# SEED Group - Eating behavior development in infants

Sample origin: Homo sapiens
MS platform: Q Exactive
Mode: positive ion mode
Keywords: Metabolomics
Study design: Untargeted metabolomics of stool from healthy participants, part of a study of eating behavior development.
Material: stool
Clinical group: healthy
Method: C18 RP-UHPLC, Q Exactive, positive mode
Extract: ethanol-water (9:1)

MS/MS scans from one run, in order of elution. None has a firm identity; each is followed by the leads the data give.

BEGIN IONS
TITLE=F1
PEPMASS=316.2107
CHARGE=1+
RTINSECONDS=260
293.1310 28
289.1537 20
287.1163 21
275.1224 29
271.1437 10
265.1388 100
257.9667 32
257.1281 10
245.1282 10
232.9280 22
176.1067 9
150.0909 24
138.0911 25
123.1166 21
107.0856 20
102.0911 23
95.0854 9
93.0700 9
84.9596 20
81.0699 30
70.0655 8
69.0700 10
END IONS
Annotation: Ion formula probably C16H30NO5+. A better scan would help confirm this. Much of the strong signal is not assigned to this ion.

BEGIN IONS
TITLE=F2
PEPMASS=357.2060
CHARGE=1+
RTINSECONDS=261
339.1954 40 C22H27O3+
311.1992 25 C21H27O2+
305.1258 30
293.1894 32 C21H25O+
287.1158 44
265.1585 44 C19H21O+
253.1588 16 C18H21O+
220.9341 29
203.1423 20 C14H19O+
177.1270 26 C12H17O+
173.0961 22 C12H13O+
161.0960 19 C11H13O+
147.0803 60 C10H11O+
135.0802 52 C9H11O+
133.1012 18
131.0852 23 C10H11+
121.0647 100 C8H9O+
109.1014 25 C8H13+
107.0856 14 C8H11+
95.0855 21 C7H11+
93.0699 19 C7H9+
90.9765 58
END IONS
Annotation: Ion C22H29O4+, likely [M+H]+ of C22H28O4; structure open. Class: Steroids and steroid derivatives. Estimated probability 0.77.
Candidates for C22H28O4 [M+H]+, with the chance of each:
  CC1CC2C3CCC4=CC(=O)C=CC4(C)C3C(O)CC2(C)C1C(=O)C=O, p=6%
  CC1CC2C3CCC4=CC(=O)C=CC4(C)C3CCC2(C)C1C(=O)C(=O)O, p=4%
  other, p=90%

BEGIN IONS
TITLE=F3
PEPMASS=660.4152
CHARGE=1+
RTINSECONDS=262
447.3461 5 C28H47O4+
317.1942 5 C16H29O6+
273.1694 2
229.1434 25 C12H21O4+
221.1381 6 C10H21O5+
199.1258 7
177.1120 22 C8H17O4+
164.1039 2
155.0989 5
146.0934 4
133.0858 58
131.0701 5 C6H11O3+
124.0808 9
117.0908 5 C6H13O2+
102.0674 16
90.0629 2
89.0597 100 C4H9O2+
87.0440 29 C4H7O2+
80.0546 13
73.0650 9 C4H9O+
73.0286 26 C3H5O2+
58.0417 5
END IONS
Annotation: Ion C30H62NO14+, likely [M+NH4]+ of C30H58O14; structure open. Estimated probability 0.72.
